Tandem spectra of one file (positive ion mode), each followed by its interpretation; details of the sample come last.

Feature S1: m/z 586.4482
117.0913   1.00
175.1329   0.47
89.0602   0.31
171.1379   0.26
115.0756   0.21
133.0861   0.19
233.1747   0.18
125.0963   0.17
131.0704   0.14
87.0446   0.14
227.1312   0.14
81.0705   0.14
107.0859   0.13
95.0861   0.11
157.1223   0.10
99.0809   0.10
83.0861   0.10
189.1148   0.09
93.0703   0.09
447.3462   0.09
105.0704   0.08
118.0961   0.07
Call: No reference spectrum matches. No formula scored well. Low-mass fragments fit 157.1223 C9H17O2+, 131.0704 C6H11O3+, 125.0963 C8H13O+, 117.0913 C6H13O2+, 115.0756 C6H11O2+, 107.0859 C8H11+, 105.0704 C8H9+, 99.0809 C6H11O+, 95.0861 C7H11+, 93.0703 C7H9+, 89.0602 C4H9O2+, 87.0446 C4H7O2+, 83.0861 C6H11+, 81.0705 C6H9+. Possible markers: 89.0602 (polyethylene glycol unit). Eluted at 259 s.

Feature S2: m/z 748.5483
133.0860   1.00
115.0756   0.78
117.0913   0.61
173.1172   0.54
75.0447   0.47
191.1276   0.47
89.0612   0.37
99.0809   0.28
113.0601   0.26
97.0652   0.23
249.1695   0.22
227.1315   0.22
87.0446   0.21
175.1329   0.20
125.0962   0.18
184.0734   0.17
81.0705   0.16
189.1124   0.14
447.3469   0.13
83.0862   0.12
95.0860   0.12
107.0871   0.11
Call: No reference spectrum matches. Formula candidates: C40H79NO9P+ (score 0.76, explains 94%). The first would be C40H78NO9P as [M+H]+. If C40H79NO9P+: main product ions: 249.1695 C12H25O5+, 191.1276 C9H19O4+, 189.1124 C9H17O4+, 184.0734 C5H15NO4P+, 175.1329 C9H19O3+, 173.1172 C9H17O3+, 125.0962 C8H13O+, 117.0913 C6H13O2+, 115.0756 C6H11O2+, 113.0601 C6H9O2+, 99.0809 C6H11O+, 97.0652 C6H9O+, 95.0860 C7H11+, 87.0446 C4H7O2+, 83.0862 C6H11+, 81.0705 C6H9+, 75.0447 C3H7O2+. Eluted at 263 s.

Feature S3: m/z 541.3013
407.3017   1.00
197.1649   0.62
185.1650   0.55
145.0879   0.39
89.0603   0.34 "C4H9O2+"
125.0963   0.30 "C8H13O+"
408.3047   0.27
95.0860   0.26 "C7H11+"
137.1326   0.22 "C10H17+"
107.0860   0.21 "C8H11+"
81.0705   0.20 "C6H9+"
213.1153   0.20
83.0861   0.19 "C6H11+"
425.2300   0.18
117.0913   0.18 "C6H13O2+"
227.1312   0.18
109.1015   0.17 "C8H13+"
87.0446   0.17 "C4H7O2+"
93.0704   0.16 "C7H9+"
97.1017   0.16 "C7H13+"
133.0861   0.14
175.0989   0.14
Call: Best ion formula, uncertain: C28H45O10+. Eluted at 264 s.

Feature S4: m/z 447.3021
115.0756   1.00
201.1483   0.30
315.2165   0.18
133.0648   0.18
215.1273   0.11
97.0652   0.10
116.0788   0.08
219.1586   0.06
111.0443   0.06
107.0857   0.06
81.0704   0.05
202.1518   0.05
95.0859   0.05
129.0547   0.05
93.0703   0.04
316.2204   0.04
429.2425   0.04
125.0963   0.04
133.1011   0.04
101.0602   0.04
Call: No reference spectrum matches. No formula scored well. Low-mass fragments fit 115.0756 C6H11O2+, 111.0443 C6H7O2+, 107.0857 C8H11+, 97.0652 C6H9O+, 81.0704 C6H9+. Eluted at 270 s.

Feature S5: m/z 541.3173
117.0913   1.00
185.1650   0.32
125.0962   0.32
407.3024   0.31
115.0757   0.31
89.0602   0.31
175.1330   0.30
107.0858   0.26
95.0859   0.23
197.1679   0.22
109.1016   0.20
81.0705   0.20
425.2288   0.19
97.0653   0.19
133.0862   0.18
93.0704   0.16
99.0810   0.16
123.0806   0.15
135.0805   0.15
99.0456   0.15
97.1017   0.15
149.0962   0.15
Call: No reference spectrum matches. No formula scored well. Low-mass fragments fit 149.0962 C10H13O+, 135.0805 C9H11O+, 125.0962 C8H13O+, 123.0806 C8H11O+, 117.0913 C6H13O2+, 115.0757 C6H11O2+, 109.1016 C8H13+, 107.0858 C8H11+, 99.0810 C6H11O+, 97.1017 C7H13+, 97.0653 C6H9O+, 95.0859 C7H11+, 93.0704 C7H9+, 89.0602 C4H9O2+, 81.0705 C6H9+. Possible markers: 89.0602 (polyethylene glycol unit). Eluted at 261 s.

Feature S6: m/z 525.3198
525.3196   1.00 "precursor"
89.0603   0.12
197.1680   0.09
107.0860   0.07 "C8H11+"
95.0860   0.07 "C7H11+"
99.0445   0.07 "C5H7O2+"
419.3011   0.07
81.0705   0.07 "C6H9+"
125.0963   0.07 "C8H13O+"
109.1028   0.06
109.0652   0.06 "C7H9O+"
133.0861   0.05
93.0714   0.05
135.0807   0.05 "C9H11O+"
87.0447   0.05 "C4H7O2+"
121.1015   0.05 "C9H13+"
149.0961   0.05 "C10H13O+"
95.0506   0.04
83.0497   0.04 "C5H7O+"
105.0705   0.04 "C8H9+"
123.0806   0.04 "C8H11O+"
133.1030   0.04
Call: Best ion formula, uncertain: C30H46NaO6+. This ion alone may not settle the call. Eluted at 255 s.

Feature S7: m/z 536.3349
184.0733   1.00 "C5H15NO4P+"
104.1074   0.89 "C5H14NO+"
536.3359   0.28 "precursor"
89.0602   0.22 "C4H9O2+"
209.1169   0.21 "C12H17O3+"
86.0970   0.17 "C5H12N+"
86.0606   0.16 "C4H8NO+"
135.0805   0.15 "C9H11O+"
125.0963   0.15 "C8H13O+"
107.0858   0.14 "C8H11+"
111.0444   0.13 "C6H7O2+"
83.0861   0.12 "C6H11+"
133.0860   0.12
229.1425   0.12
81.0705   0.12 "C6H9+"
129.0548   0.12 "C6H9O3+"
95.0860   0.11 "C7H11+"
109.1015   0.11 "C8H13+"
215.1269   0.10
101.0602   0.09 "C5H9O2+"
93.0704   0.09 "C7H9+"
125.0000   0.08 "C2H6O4P+"
Call: Tentatively the lipid LPC 18:2;O (C26H50NO8P, [M+H]+). Eluted at 285 s.

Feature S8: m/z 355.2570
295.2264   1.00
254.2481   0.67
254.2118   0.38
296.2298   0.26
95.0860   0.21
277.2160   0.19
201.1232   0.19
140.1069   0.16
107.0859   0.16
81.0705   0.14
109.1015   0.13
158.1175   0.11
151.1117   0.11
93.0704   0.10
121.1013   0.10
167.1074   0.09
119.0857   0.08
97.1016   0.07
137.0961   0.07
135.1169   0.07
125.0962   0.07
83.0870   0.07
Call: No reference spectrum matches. No formula scored well. Low-mass fragments fit 158.1175 C8H16NO2+, 151.1117 C10H15O+, 140.1069 C8H14NO+, 137.0961 C9H13O+, 135.1169 C10H15+, 125.0962 C8H13O+, 121.1013 C9H13+, 119.0857 C9H11+, 109.1015 C8H13+, 107.0859 C8H11+, 97.1016 C7H13+, 95.0860 C7H11+, 93.0704 C7H9+, 81.0705 C6H9+. Eluted at 272 s.

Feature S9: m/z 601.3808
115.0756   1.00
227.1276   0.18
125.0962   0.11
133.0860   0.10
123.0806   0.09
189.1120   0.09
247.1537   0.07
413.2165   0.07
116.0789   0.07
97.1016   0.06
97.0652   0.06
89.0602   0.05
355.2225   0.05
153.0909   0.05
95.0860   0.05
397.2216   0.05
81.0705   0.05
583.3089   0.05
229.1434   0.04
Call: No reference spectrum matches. No formula scored well. Low-mass fragments fit 125.0962 C8H13O+, 123.0806 C8H11O+, 115.0756 C6H11O2+, 97.1016 C7H13+, 97.0652 C6H9O+, 89.0602 C4H9O2+. Eluted at 287 s.

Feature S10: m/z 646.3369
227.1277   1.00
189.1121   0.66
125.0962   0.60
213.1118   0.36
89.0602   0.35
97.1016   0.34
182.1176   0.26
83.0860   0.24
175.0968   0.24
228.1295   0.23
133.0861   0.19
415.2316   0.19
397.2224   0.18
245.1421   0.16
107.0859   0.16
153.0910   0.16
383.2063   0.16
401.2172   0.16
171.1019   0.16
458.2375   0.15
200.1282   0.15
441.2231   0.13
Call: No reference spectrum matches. Formula candidates: C30H52N3O10S+ (score 0.18, explains 100%). Low-mass fragments fit 171.1019 C9H15O3+, 125.0962 C8H13O+, 107.0859 C8H11+, 97.1016 C7H13+, 89.0602 C4H9O2+, 83.0860 C6H11+. Possible markers: 89.0602 (polyethylene glycol unit). Eluted at 263 s.

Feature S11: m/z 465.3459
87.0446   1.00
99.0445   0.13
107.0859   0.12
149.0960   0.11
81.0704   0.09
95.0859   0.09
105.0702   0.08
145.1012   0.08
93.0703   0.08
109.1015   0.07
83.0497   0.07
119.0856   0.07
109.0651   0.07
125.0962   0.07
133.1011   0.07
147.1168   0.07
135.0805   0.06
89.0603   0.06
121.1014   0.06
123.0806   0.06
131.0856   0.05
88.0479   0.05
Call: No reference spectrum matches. Formula candidates: C23H50N2O5P+ (score 0.17, explains 100%). Low-mass fragments fit 149.0960 C10H13O+, 147.1168 C11H15+, 145.1012 C11H13+, 135.0805 C9H11O+, 131.0856 C10H11+, 125.0962 C8H13O+, 123.0806 C8H11O+, 121.1014 C9H13+, 119.0856 C9H11+, 109.1015 C8H13+, 109.0651 C7H9O+, 107.0859 C8H11+, 105.0702 C8H9+, 99.0445 C5H7O2+, 95.0859 C7H11+, 93.0703 C7H9+, 89.0603 C4H9O2+, 87.0446 C4H7O2+, 83.0497 C5H7O+, 81.0704 C6H9+. Eluted at 249 s.

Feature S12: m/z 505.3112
215.1277   1.00 "C11H19O4+"
255.1701   0.90 "C13H23N2O3+"
273.1808   0.62 "C13H25N2O4+"
105.0914   0.51 "C5H13O2+"
143.1178   0.48 "C7H15N2O+"
227.1275   0.33 "C12H19O4+"
129.0547   0.30 "C6H9O3+"
111.0444   0.30 "C6H7O2+"
359.2535   0.24 "C18H35N2O5+ loss of C6H10O4"
125.0963   0.23 "C8H13O+"
87.0810   0.22 "C5H11O+"
101.0601   0.19 "C5H9O2+"
147.0652   0.16 "C6H11O4+"
256.1736   0.15
216.1310   0.15
107.0859   0.14 "C8H11+"
487.3028   0.14 "C24H43N2O8+ loss of H2O"
89.0602   0.14 "C4H9O2+"
245.1375   0.14
189.1119   0.13 "C9H17O4+"
81.0705   0.13 "C6H9+"
93.0704   0.11 "C7H9+"
Call: Ion C24H45N2O9+, likely [M+H]+ of C24H44N2O9; structure open. Eluted at 251 s.

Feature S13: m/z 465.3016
115.0757   1.00 "C6H11O2+"
107.0858   0.44 "C8H11+"
81.0705   0.37 "C6H9+"
145.1012   0.36 "C11H13+"
149.0961   0.36 "C10H13O+"
171.1379   0.34 "C10H19O2+"
95.0860   0.33 "C7H11+"
119.0857   0.31 "C9H11+"
93.0703   0.30 "C7H9+"
105.0702   0.30 "C8H9+"
109.0650   0.28 "C7H9O+"
133.1028   0.28
125.0962   0.27 "C8H13O+"
135.0805   0.27 "C9H11O+"
163.1139   0.27
131.0856   0.26 "C10H11+"
109.1015   0.25 "C8H13+"
121.1028   0.25
147.1169   0.25 "C11H15+"
97.0652   0.24 "C6H9O+"
83.0497   0.24 "C5H7O+"
123.0807   0.23 "C8H11O+"
Call: Best ion formula, uncertain: C30H41O4+. This scan alone may not settle the call. Eluted at 278 s.

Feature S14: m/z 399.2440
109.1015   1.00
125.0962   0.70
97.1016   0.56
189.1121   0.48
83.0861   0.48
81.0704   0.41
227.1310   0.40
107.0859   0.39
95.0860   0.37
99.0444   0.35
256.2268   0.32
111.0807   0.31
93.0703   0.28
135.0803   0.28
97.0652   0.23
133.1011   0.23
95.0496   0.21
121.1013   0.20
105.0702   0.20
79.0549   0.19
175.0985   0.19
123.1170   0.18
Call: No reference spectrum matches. No formula scored well. Low-mass fragments fit 135.0803 C9H11O+, 125.0962 C8H13O+, 123.1170 C9H15+, 121.1013 C9H13+, 111.0807 C7H11O+, 109.1015 C8H13+, 107.0859 C8H11+, 105.0702 C8H9+, 99.0444 C5H7O2+, 97.1016 C7H13+, 97.0652 C6H9O+, 95.0860 C7H11+, 95.0496 C6H7O+, 93.0703 C7H9+, 83.0861 C6H11+, 81.0704 C6H9+, 79.0549 C6H7+. Eluted at 252 s.

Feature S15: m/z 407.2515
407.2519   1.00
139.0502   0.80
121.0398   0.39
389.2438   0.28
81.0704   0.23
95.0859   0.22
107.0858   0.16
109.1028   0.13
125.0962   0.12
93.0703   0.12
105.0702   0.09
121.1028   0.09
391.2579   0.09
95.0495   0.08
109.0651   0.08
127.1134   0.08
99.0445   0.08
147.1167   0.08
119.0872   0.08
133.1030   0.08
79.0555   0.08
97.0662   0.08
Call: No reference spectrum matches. No formula scored well. Low-mass fragments fit 147.1167 C11H15+, 139.0502 C6H7N2O2+, 125.0962 C8H13O+, 109.0651 C7H9O+, 107.0858 C8H11+, 105.0702 C8H9+, 99.0445 C5H7O2+, 95.0859 C7H11+, 95.0495 C6H7O+, 93.0703 C7H9+, 81.0704 C6H9+. Eluted at 268 s.

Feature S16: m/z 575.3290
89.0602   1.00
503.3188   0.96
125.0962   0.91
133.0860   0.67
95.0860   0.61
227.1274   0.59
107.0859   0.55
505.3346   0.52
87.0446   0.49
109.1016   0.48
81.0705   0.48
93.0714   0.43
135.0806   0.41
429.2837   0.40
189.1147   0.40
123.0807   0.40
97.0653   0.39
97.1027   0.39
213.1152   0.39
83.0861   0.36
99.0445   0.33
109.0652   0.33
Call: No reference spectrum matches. No formula scored well. Low-mass fragments fit 135.0806 C9H11O+, 125.0962 C8H13O+, 123.0807 C8H11O+, 109.1016 C8H13+, 109.0652 C7H9O+, 107.0859 C8H11+, 99.0445 C5H7O2+, 97.0653 C6H9O+, 95.0860 C7H11+, 89.0602 C4H9O2+, 87.0446 C4H7O2+, 83.0861 C6H11+, 81.0705 C6H9+. Possible markers: 89.0602 (polyethylene glycol unit). Eluted at 264 s.

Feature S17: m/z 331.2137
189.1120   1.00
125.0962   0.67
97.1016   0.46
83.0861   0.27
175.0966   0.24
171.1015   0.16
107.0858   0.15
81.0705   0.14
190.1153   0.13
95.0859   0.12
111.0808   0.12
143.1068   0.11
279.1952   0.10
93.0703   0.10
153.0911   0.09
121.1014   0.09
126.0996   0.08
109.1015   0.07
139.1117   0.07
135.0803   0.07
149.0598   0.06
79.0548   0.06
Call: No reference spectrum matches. No formula scored well. Low-mass fragments fit 143.1068 C8H15O2+, 139.1117 C9H15O+, 125.0962 C8H13O+, 121.1014 C9H13+, 111.0808 C7H11O+, 109.1015 C8H13+, 107.0858 C8H11+, 97.1016 C7H13+, 95.0859 C7H11+, 93.0703 C7H9+, 83.0861 C6H11+, 81.0705 C6H9+, 79.0548 C6H7+. Eluted at 268 s.

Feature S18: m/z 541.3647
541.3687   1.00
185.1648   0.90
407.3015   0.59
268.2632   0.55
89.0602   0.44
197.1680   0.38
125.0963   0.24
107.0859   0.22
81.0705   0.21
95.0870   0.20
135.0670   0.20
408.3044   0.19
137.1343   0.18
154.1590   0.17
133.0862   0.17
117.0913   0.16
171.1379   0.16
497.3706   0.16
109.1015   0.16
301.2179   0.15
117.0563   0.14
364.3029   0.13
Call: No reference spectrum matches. No formula scored well. Low-mass fragments fit 154.1590 C10H20N+, 135.0670 C6H7N4+, 125.0963 C8H13O+, 117.0913 C6H13O2+, 109.1015 C8H13+, 107.0859 C8H11+, 89.0602 C4H9O2+, 81.0705 C6H9+. Possible markers: 89.0602 (polyethylene glycol unit). Eluted at 274 s.

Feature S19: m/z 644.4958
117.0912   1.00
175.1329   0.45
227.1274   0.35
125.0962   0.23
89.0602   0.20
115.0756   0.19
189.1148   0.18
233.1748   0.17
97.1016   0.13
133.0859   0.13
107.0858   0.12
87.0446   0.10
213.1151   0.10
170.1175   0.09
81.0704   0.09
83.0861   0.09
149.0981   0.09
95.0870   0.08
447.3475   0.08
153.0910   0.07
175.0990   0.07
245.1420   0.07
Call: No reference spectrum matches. No formula scored well. Low-mass fragments fit 125.0962 C8H13O+, 117.0912 C6H13O2+, 115.0756 C6H11O2+, 107.0858 C8H11+, 97.1016 C7H13+, 89.0602 C4H9O2+, 87.0446 C4H7O2+, 83.0861 C6H11+, 81.0704 C6H9+. Possible markers: 89.0602 (polyethylene glycol unit). Eluted at 271 s.

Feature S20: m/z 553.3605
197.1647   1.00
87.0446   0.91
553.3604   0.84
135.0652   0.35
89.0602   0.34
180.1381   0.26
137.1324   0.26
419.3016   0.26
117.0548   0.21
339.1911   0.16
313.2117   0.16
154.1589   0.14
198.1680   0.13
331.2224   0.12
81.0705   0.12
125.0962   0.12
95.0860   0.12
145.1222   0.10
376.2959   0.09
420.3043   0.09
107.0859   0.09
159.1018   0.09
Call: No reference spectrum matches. Formula candidates: C26H54N2O8P+ (score 0.18, explains 88%). Low-mass fragments fit 159.1018 C8H15O3+, 154.1589 C10H20N+, 145.1222 C8H17O2+, 137.1324 C10H17+, 125.0962 C8H13O+, 117.0548 C5H9O3+, 107.0859 C8H11+, 95.0860 C7H11+, 89.0602 C4H9O2+, 87.0446 C4H7O2+, 81.0705 C6H9+. Possible markers: 89.0602 (polyethylene glycol unit). Eluted at 274 s.

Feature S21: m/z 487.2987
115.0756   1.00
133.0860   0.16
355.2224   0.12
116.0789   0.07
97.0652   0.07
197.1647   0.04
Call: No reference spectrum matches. No formula scored well. Low-mass fragments fit 115.0756 C6H11O2+, 97.0652 C6H9O+. Eluted at 254 s.

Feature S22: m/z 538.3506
184.0733   1.00 "C5H15NO4P+"
104.1073   0.80 "C5H14NO+"
520.3395   0.28 "C26H51NO7P+ loss of H2O"
86.0969   0.15 "C5H12N+"
521.3437   0.11
87.0445   0.07 "C4H7O2+"
124.9999   0.07 "C2H6O4P+"
125.0962   0.06 "C8H13O+"
153.0910   0.06 "C9H13O2+"
185.0769   0.06
105.1106   0.05
502.3290   0.05 "C26H49NO6P+ loss of 2 H2O"
227.1272   0.05 "C12H19O4+"
89.0602   0.04 "C4H9O2+"
Call: Tentatively the lipid LPC 18:1;O (C26H52NO8P, [M+H]+). Eluted at 276 s.

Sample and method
Listed for the study as a whole: Homo sapiens, environmental samples
Mass spectrometer: Orbitrap (Q-Exactive)
Study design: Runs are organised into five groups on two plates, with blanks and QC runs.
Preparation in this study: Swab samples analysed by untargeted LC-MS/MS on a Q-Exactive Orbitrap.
Material: swab
